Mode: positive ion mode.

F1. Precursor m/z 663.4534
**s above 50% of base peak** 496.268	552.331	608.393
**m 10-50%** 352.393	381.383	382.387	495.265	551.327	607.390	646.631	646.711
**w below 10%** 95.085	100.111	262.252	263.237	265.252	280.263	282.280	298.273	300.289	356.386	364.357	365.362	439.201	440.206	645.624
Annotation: Composition C42H64O4P+; not identified further. It comes off at 1986 s.

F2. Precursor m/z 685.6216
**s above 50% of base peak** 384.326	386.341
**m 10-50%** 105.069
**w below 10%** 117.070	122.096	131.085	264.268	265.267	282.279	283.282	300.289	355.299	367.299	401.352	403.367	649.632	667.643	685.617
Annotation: Best ion formula, uncertain: C44H81N2O3+. It comes off at 2000 s.
Chance of each structure for C44H80N2O3 [M+H]+: CCCCCCCCCCCCCCCCCC(=O)NCc1cccc(CNC(=O)CCCCCCCCCCC(O)CCCCCC)c1 0.15 | CCCCCCCCCCCCCCCCCC(=O)NCc1ccc(CNC(=O)CCCCCCCCCCC(O)CCCCCC)cc1 (in silico) 0.04 | other 0.81
Peak assignments: 105.069: C8H9+ | 282.279: C18H36NO+ | 355.299: C25H39O+ | 384.326: C26H42NO+ | 386.341: C26H44NO+ | 401.352: C26H45N2O+ | 403.367: C26H47N2O+ | 685.617: C44H81N2O3+ precursor

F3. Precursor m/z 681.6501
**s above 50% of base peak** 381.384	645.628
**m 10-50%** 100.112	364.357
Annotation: [M+H]+ of C42H84N2O4; a weak lead is CCCCCCC(O)CCCCCCCCCCC(=O)NCCCCCCNC(=O)CCCCCCCCCCC(O)CCCCCC or something close to it. Class: Fatty Acyls. It comes off at 1987 s.
Chance of each structure for C42H84N2O4 [M+H]+: CCCCCCC(O)CCCCCCCCCCC(=O)NCCCCCCNC(=O)CCCCCCCCCCC(O)CCCCCC 0.58 | other 0.42
Peak assignments: 100.112: C6H14N+ | 364.357: C24H46NO+ | 381.384: C24H49N2O+ | 645.628: C42H81N2O2+

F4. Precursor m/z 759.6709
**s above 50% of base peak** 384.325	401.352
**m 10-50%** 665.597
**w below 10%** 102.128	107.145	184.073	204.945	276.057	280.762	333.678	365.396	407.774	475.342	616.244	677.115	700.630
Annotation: Formula candidates: C44H92N2O5P+ (score 0.21, explains 66%); C51H87N2O2+ (score 0.08, explains 62%). It comes off at 1990 s.

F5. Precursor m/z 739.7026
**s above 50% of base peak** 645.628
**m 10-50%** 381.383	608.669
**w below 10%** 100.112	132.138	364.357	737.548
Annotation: Fragments with one fitting formula: 100.112 C6H14N+. Formula candidates: C49H91N2O2+ (score 0.44, explains 85%). It comes off at 2006 s.

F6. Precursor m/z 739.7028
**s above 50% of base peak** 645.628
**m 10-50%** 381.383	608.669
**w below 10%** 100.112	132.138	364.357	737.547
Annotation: Fragments with one fitting formula: 100.112 C6H14N+. Formula candidates: C49H91N2O2+ (score 0.39, explains 87%). It comes off at 1995 s.

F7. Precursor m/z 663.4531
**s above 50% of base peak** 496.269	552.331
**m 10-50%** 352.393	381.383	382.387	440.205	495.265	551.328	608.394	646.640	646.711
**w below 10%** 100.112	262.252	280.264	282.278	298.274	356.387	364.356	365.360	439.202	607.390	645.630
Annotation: Composition C42H64O4P+; not identified further. It comes off at 2007 s.

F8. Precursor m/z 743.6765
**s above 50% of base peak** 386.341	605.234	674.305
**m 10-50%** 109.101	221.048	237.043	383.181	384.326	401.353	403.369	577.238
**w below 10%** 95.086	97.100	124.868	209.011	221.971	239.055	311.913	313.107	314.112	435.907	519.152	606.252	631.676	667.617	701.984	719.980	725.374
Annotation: Composition C49H88N2NaO+; not identified further. This scan alone may not settle the call. It comes off at 1993 s.

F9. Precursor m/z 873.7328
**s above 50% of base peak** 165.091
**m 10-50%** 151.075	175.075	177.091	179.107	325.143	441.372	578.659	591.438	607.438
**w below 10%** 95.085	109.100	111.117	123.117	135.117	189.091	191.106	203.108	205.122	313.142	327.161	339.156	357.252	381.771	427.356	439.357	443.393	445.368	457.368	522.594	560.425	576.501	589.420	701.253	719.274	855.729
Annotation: Fragments with one fitting formula: 151.075 C9H11O2+, 111.117 C8H15+, 109.100 C8H13+, 95.085 C7H11+. It comes off at 1998 s.

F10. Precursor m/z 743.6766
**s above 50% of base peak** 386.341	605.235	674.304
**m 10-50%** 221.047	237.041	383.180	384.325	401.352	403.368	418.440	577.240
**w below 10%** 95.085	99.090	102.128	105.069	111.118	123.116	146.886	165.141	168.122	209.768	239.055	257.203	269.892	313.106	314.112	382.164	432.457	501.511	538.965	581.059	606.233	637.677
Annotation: Best ion formula, uncertain: C49H88N2NaO+. This scan alone may not settle the call. It comes off at 2004 s.

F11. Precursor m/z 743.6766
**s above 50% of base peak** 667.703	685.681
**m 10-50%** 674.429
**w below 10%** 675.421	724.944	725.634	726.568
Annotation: Best ion formula, uncertain: C49H88N2NaO+. This scan alone may not settle the call. Much of the strong signal is not assigned to this ion. It comes off at 1982 s.

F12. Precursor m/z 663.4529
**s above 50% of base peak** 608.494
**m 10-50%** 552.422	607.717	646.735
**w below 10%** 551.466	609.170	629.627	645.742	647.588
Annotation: Composition C42H64O4P+; not identified further. This scan alone may not settle the call. Much of the strong signal is not assigned to this ion. It comes off at 1996 s.

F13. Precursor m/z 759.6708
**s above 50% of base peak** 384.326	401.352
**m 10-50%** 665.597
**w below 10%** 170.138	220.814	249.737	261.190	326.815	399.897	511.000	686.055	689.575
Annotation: Formula candidates: C44H92N2O5P+ (score 0.13, explains 57%). It comes off at 2001 s.

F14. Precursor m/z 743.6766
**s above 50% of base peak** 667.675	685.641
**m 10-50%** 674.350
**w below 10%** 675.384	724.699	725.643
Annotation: Best ion formula, uncertain: C49H88N2NaO+. This scan alone may not settle the call. It comes off at 2004 s.

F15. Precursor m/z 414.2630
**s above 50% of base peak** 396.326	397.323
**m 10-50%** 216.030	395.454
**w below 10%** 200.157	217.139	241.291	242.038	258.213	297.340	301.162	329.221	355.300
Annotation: Composition C25H36NO4+; not identified further. This scan alone may not settle the call. Much of the strong signal is not assigned to this ion. It comes off at 1991 s.

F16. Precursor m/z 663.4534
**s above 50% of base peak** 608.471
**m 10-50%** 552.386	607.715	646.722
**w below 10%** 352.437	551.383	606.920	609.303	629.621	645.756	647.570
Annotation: Composition C42H64O4P+; not identified further. This scan alone may not settle the call. Much of the strong signal is not assigned to this ion. It comes off at 1987 s.

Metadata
Source given for the study: soil microbial community
Instrument: LTQ Orbitrap Velos Pro
Time: 10 min after wet-up
Material: arid grassland soil
Treatment: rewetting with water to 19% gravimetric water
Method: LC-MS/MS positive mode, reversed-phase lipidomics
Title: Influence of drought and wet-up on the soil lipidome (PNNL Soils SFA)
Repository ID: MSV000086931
